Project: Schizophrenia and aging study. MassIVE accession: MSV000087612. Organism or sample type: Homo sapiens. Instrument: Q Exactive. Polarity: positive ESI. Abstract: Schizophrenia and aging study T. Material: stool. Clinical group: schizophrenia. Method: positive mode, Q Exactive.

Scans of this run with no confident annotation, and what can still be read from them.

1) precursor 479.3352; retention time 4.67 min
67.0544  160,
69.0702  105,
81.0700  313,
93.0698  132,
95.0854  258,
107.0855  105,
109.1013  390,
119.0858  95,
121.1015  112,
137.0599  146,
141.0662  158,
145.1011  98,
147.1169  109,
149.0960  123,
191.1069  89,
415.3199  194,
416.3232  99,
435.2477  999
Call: Ion formula probably C28H47O6+. This scan alone may not settle the call.
Peak assignments: 67.0544 = C5H7+; 69.0702 = C5H9+; 81.0700 = C6H9+; 93.0698 = C7H9+; 95.0854 = C7H11+; 107.0855 = C8H11+; 109.1013 = C8H13+; 119.0858 = C9H11+; 121.1015 = C9H13+; 137.0599 = C8H9O2+; 145.1011 = C11H13+; 147.1169 = C11H15+; 149.0960 = C10H13O+; 191.1069 = C12H15O2+; 415.3199 = C27H43O3+

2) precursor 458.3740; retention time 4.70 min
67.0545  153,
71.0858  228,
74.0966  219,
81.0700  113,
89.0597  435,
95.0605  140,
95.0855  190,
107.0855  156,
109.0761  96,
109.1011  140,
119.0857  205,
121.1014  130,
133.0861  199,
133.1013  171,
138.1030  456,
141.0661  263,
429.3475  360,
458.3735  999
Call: By mass alone: 141.0661 C6H9N2O2+, 138.1030 C7H12N3+, 133.1013 C10H13+, 133.0861 C6H13O3+, 121.1014 C9H13+, 119.0857 C9H11+, 109.1011 C8H13+, 109.0761 C6H9N2+, 107.0855 C8H11+, 95.0855 C7H11+, 95.0605 C5H7N2+, 89.0597 C4H9O2+, 81.0700 C6H9+, 74.0966 C4H12N+, 71.0858 C5H11+, 67.0545 C5H7+. Possible markers: 133.0861 (polyethylene glycol unit), 89.0597 (polyethylene glycol unit). Formula: undetermined. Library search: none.

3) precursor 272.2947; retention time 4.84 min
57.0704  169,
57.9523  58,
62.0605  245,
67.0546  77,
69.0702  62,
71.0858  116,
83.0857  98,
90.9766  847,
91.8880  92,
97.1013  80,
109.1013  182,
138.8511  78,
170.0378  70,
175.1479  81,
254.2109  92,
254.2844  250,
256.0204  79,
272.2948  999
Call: Ion formula probably C17H38NO+.
Peak assignments: 57.0704 = C4H9+; 62.0605 = C2H8NO+; 67.0546 = C5H7+; 69.0702 = C5H9+; 71.0858 = C5H11+; 83.0857 = C6H11+; 97.1013 = C7H13+; 109.1013 = C8H13+; 254.2844 = C17H36N+; 272.2948 = C17H38NO+ precursor

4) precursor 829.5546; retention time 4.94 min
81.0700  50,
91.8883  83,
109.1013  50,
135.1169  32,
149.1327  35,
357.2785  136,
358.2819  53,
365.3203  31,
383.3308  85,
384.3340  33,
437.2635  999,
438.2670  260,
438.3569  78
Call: By mass alone: 109.1013 C8H13+, 81.0700 C6H9+. Formula: undetermined. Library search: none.

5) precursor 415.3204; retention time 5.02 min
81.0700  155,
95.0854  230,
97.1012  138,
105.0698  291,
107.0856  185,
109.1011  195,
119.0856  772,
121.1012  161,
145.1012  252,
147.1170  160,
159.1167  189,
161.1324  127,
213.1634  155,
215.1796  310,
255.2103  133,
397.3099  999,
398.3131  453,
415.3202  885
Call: Tentatively trihydroxycholestanoic acid, CC(CCCC(C)C1CCC2C3C(O)CC4CC(O)CCC4(C)C3CC(O)C12C)C(=O)O or a related isomer (C27H46O5, [M+H-2H2O]+). Likely class: Steroids and steroid derivatives.
Peak assignments: 81.0700 = C6H9+; 95.0854 = C7H11+; 97.1012 = C7H13+; 105.0698 = C8H9+; 107.0856 = C8H11+; 109.1011 = C8H13+; 119.0856 = C9H11+; 121.1012 = C9H13+; 145.1012 = C11H13+; 147.1170 = C11H15+; 159.1167 = C12H15+; 161.1324 = C12H17+; 213.1634 = C16H21+; 215.1796 = C16H23+; 255.2103 = C19H27+; 397.3099 = C27H41O2+; 415.3202 = C27H43O3+ precursor
Chance of each structure for C27H46O5 [M+H-2H2O]+: trihydroxycholestanoic acid, CC(CCCC(C)C1CCC2C3C(O)CC4CC(O)CCC4(C)C3CC(O)C12C)C(=O)O, p=0.12; CCC1C(O)C2C(CC(O)C3(C)C(C(C)CC(C)C(=O)O)CCC23)C2(C)CCC(O)CC12, p=0.03; other, p=0.85

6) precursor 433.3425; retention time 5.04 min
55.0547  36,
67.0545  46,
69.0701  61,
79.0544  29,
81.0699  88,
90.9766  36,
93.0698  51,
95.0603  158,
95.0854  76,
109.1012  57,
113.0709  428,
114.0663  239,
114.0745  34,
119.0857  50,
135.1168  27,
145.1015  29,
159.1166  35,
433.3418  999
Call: By mass alone: 159.1166 C12H15+, 145.1015 C11H13+, 135.1168 C10H15+, 119.0857 C9H11+, 114.0663 C4H8N3O+, 113.0709 C5H9N2O+, 109.1012 C8H13+, 95.0854 C7H11+, 95.0603 C5H7N2+, 93.0698 C7H9+, 81.0699 C6H9+, 79.0544 C6H7+, 69.0701 C5H9+, 67.0545 C5H7+, 55.0547 C4H7+. Formula: undetermined. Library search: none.

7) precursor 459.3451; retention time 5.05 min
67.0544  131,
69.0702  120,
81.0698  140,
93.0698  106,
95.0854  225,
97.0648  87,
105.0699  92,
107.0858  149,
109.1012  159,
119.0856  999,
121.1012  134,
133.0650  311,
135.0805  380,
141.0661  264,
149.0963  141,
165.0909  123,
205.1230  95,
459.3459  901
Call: By mass alone: 149.0963 C10H13O+, 141.0661 C6H9N2O2+, 135.0805 C9H11O+, 121.1012 C9H13+, 119.0856 C9H11+, 109.1012 C8H13+, 107.0858 C8H11+, 105.0699 C8H9+, 97.0648 C6H9O+, 95.0854 C7H11+, 93.0698 C7H9+, 81.0698 C6H9+, 69.0702 C5H9+, 67.0544 C5H7+. Formula: undetermined. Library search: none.

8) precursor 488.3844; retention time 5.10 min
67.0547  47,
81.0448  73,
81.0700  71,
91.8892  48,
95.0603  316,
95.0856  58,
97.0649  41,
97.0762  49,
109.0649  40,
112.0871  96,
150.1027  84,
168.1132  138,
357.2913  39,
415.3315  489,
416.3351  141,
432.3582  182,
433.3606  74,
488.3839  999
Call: Ion formula probably C29H50N3O3+.
Peak assignments: 67.0547 = C5H7+; 81.0448 = C4H5N2+; 81.0700 = C6H9+; 95.0603 = C5H7N2+; 95.0856 = C7H11+; 97.0762 = C5H9N2+; 109.0649 = C7H9O+; 112.0871 = C5H10N3+; 150.1027 = C8H12N3+; 168.1132 = C8H14N3O+; 357.2913 = C23H37N2O+; 415.3315 = C26H43N2O2+; 432.3582 = C26H46N3O2+; 488.3839 = C29H50N3O3+ precursor

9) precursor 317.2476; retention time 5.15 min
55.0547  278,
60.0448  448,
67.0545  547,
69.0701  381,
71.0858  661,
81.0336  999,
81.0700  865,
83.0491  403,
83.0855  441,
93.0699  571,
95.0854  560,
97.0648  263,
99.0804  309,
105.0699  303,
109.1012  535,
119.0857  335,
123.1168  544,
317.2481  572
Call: By mass alone: 123.1168 C9H15+, 119.0857 C9H11+, 109.1012 C8H13+, 105.0699 C8H9+, 99.0804 C6H11O+, 97.0648 C6H9O+, 95.0854 C7H11+, 93.0699 C7H9+, 83.0855 C6H11+, 83.0491 C5H7O+, 81.0700 C6H9+, 81.0336 C5H5O+, 71.0858 C5H11+, 69.0701 C5H9+, 67.0545 C5H7+, 60.0448 C2H6NO+, 55.0547 C4H7+. Formula: undetermined. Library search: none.

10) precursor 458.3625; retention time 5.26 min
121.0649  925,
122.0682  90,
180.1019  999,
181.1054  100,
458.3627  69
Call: Tentative formulas, best first: C29H48NO3+ (score 0.89, explains 79%). Top candidate: [M+H]+ of C29H47NO3. If C29H48NO3+: assigned ions: 180.1019 C10H14NO2+, 121.0649 C8H9O+. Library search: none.

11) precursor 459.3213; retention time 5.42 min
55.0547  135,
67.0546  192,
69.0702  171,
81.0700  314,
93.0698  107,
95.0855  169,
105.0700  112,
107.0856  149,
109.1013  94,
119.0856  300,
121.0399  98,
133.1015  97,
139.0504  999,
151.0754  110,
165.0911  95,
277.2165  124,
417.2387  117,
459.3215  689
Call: Ion formula probably C27H43N2O4+.
Peak assignments: 55.0547 = C4H7+; 67.0546 = C5H7+; 69.0702 = C5H9+; 81.0700 = C6H9+; 93.0698 = C7H9+; 95.0855 = C7H11+; 105.0700 = C8H9+; 107.0856 = C8H11+; 109.1013 = C8H13+; 119.0856 = C9H11+; 121.0399 = C6H5N2O+; 133.1015 = C10H13+; 139.0504 = C6H7N2O2+; 151.0754 = C9H11O2+; 165.0911 = C10H13O2+; 277.2165 = C18H29O2+; 459.3215 = C27H43N2O4+ precursor

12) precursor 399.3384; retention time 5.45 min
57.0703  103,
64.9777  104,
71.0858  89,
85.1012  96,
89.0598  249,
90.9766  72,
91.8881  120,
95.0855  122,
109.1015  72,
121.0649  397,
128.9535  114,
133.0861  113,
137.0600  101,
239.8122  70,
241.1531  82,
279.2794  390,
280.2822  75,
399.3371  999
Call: By mass alone: 137.0600 C8H9O2+, 133.0861 C6H13O3+, 121.0649 C8H9O+, 109.1015 C8H13+, 95.0855 C7H11+, 89.0598 C4H9O2+, 85.1012 C6H13+, 71.0858 C5H11+, 57.0703 C4H9+. Possible markers: 133.0861 (polyethylene glycol unit), 89.0598 (polyethylene glycol unit). Formula: undetermined. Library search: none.

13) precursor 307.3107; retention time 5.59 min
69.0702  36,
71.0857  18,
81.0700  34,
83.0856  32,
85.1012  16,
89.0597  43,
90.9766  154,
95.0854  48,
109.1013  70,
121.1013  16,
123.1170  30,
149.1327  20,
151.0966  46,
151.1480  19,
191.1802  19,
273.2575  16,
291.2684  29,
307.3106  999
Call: By mass alone: 151.1480 C11H19+, 149.1327 C11H17+, 123.1170 C9H15+, 121.1013 C9H13+, 109.1013 C8H13+, 95.0854 C7H11+, 89.0597 C4H9O2+, 85.1012 C6H13+, 83.0856 C6H11+, 81.0700 C6H9+, 71.0857 C5H11+, 69.0702 C5H9+. Possible markers: 89.0597 (polyethylene glycol unit). Formula: undetermined. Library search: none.

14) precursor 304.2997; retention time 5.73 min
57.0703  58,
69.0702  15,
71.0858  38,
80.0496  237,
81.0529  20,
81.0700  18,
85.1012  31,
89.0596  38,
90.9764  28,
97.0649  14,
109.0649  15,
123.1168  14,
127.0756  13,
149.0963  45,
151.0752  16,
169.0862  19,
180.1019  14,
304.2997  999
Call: Tentatively Cetylpyridinium, CCCCCCCCCCCCCCCC[n+]1ccccc1 or a related isomer (C21H38N, [M]+). Likely class: Pyridines and derivatives.
Peak assignments: 57.0703 = C4H9+; 69.0702 = C5H9+; 71.0858 = C5H11+; 80.0496 = C5H6N+; 81.0700 = C6H9+; 85.1012 = C6H13+; 123.1168 = C9H15+; 304.2997 = C21H38N+ precursor
Chance of each structure for C21H38N [M]+: Cetylpyridinium, CCCCCCCCCCCCCCCC[n+]1ccccc1, p=0.58; 1-[(4S)-4-methylpentadecyl]pyridin-1-ium, CCCCCCCCCCCC(C)CCC[n+]1ccccc1, p=0.06; other, p=0.36

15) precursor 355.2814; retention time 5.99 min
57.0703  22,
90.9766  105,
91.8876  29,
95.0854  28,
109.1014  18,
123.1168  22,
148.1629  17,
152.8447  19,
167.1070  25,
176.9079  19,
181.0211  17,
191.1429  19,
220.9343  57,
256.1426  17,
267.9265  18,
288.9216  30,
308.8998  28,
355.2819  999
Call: The ion is C19H40NaO4+. Another ion of the same compound would help confirm this.

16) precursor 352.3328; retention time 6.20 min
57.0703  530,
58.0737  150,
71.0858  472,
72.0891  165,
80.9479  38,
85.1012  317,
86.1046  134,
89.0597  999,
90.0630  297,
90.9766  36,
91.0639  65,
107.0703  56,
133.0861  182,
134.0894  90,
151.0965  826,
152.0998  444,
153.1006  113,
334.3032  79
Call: By mass alone: 151.0965 C6H15O4+, 133.0861 C6H13O3+, 107.0703 C4H11O3+, 89.0597 C4H9O2+, 85.1012 C6H13+, 71.0858 C5H11+, 57.0703 C4H9+. Possible markers: 133.0861 (polyethylene glycol unit), 89.0597 (polyethylene glycol unit). Formula: undetermined. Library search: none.

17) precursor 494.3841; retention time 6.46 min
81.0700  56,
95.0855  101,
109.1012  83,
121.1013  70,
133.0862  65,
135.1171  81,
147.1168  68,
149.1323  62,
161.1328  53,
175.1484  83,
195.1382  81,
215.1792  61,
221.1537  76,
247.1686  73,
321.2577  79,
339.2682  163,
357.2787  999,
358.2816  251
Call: C29H52NO5+; most likely C29H48O5 as [M+NH4]+. No structure assigned. Much of the strong signal is not assigned to this ion.

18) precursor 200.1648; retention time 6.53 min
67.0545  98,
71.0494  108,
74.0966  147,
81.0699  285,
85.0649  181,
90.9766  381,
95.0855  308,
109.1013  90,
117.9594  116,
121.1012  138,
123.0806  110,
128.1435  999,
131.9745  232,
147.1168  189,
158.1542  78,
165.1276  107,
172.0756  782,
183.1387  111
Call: The ion is C11H22NO2+. This scan alone may not settle the call.
Peak assignments: 67.0545 = C5H7+; 71.0494 = C4H7O+; 74.0966 = C4H12N+; 81.0699 = C6H9+; 85.0649 = C5H9O+; 95.0855 = C7H11+; 109.1013 = C8H13+; 121.1012 = C9H13+; 123.0806 = C8H11O+; 128.1435 = C8H18N+; 147.1168 = C11H15+; 158.1542 = C9H20NO+; 165.1276 = C11H17O+; 183.1387 = C11H19O2+

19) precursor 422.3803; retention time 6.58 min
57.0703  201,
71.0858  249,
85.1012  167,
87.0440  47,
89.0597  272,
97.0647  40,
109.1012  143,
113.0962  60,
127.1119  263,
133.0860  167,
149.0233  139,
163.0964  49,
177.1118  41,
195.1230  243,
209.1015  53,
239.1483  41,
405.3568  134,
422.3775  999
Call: By mass alone: 163.0964 C7H15O4+, 133.0860 C6H13O3+, 127.1119 C8H15O+, 113.0962 C7H13O+, 109.1012 C8H13+, 97.0647 C6H9O+, 89.0597 C4H9O2+, 87.0440 C4H7O2+, 85.1012 C6H13+, 71.0858 C5H11+, 57.0703 C4H9+. Possible markers: 133.0860 (polyethylene glycol unit), 89.0597 (polyethylene glycol unit). Formula: undetermined. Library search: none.

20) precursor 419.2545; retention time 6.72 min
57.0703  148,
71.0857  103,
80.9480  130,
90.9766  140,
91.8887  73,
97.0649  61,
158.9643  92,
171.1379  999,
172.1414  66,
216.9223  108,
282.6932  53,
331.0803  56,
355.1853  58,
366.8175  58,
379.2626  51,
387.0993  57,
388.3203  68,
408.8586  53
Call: By mass alone: 171.1379 C10H19O2+, 97.0649 C6H9O+, 71.0857 C5H11+, 57.0703 C4H9+. Formula: undetermined. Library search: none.

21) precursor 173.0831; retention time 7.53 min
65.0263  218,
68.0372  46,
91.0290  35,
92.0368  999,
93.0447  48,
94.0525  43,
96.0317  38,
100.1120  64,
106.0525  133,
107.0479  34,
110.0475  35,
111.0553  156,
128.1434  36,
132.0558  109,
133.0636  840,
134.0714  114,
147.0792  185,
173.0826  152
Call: By mass alone: 132.0558 C7H6N3+. Formula: undetermined. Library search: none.

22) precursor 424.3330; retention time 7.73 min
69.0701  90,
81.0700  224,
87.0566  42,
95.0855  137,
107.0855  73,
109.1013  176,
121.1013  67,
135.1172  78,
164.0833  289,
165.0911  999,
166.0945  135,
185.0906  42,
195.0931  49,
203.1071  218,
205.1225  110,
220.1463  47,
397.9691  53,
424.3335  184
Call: By mass alone: 165.0911 C10H13O2+, 135.1172 C10H15+, 121.1013 C9H13+, 109.1013 C8H13+, 107.0855 C8H11+, 95.0855 C7H11+, 81.0700 C6H9+, 69.0701 C5H9+. Formula: undetermined. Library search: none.

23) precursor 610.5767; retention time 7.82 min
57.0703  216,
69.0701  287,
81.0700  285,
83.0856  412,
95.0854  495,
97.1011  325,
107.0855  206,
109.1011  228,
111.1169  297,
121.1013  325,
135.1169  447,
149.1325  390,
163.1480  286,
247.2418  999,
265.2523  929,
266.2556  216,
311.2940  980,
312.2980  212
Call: Tentatively 2-[(Z)-octadec-9-enoyl]oxyethyl octadecanoate, CCCCCCCCC=CCCCCCCCC(=O)OCCOC(=O)CCCCCCCCCCCCCCCCC or a related isomer (C38H72O4, [M+NH4]+). Likely class: Fatty Acyls.
Peak assignments: 57.0703 = C4H9+; 69.0701 = C5H9+; 81.0700 = C6H9+; 83.0856 = C6H11+; 95.0854 = C7H11+; 97.1011 = C7H13+; 107.0855 = C8H11+; 109.1011 = C8H13+; 111.1169 = C8H15+; 121.1013 = C9H13+; 135.1169 = C10H15+; 149.1325 = C11H17+; 163.1480 = C12H19+; 247.2418 = C18H31+; 265.2523 = C18H33O+; 311.2940 = C20H39O2+

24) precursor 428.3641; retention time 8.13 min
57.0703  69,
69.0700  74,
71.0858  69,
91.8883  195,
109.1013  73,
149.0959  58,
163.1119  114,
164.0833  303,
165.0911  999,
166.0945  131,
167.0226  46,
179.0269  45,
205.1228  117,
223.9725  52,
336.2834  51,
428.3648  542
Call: By mass alone: 165.0911 C10H13O2+, 163.1119 C11H15O+, 149.0959 C10H13O+, 109.1013 C8H13+, 71.0858 C5H11+, 69.0700 C5H9+, 57.0703 C4H9+. Formula: undetermined. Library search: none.

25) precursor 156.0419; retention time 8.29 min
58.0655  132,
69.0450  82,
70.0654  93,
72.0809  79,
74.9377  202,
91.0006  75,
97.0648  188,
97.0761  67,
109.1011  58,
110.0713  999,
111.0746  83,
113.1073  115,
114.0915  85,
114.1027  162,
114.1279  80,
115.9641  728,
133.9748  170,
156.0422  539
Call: Precursor loses H3PO4 to 58.0655. By mass alone: 72.0809 C4H10N+, 69.0450 C3H5N2+, 58.0655 C3H8N+. Formula: undetermined. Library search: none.

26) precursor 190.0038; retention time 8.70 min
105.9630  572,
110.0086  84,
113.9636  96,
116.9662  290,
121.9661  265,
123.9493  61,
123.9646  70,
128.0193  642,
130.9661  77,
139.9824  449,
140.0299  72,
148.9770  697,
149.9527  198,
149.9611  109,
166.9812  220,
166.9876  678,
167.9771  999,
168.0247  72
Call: Likely inorganic or metal-containing ion.

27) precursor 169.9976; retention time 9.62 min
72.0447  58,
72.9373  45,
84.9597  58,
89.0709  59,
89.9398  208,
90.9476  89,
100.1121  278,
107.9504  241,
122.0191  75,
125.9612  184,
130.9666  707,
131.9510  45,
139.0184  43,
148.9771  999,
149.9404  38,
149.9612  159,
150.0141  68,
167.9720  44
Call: Formula: undetermined. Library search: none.
